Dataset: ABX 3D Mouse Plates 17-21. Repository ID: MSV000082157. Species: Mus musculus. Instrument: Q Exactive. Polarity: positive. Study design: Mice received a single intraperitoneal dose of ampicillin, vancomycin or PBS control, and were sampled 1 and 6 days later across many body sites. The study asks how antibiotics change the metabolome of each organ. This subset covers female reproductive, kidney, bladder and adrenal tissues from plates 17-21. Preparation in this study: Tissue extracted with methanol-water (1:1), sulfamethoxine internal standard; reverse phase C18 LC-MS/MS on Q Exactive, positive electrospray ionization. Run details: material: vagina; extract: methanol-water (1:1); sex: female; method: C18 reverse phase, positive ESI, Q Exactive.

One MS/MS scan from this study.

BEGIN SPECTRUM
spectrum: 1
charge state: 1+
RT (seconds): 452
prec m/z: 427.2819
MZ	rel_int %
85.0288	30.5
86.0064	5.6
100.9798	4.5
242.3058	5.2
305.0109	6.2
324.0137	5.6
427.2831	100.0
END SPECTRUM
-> Ion formula probably C25H40NaO4+. A better scan would help confirm this. (p = 0.76).
Chance of each structure for C25H40O4 [M+Na]+: CC(=O)OC1CCC2C3CCC4CC(C5(C)OCCO5)CCC4(C)C3CCC12C, p=0.16; none of these, p=0.84
Annotated peaks: 85.0288 C4H5O2+; 427.2831 precursor
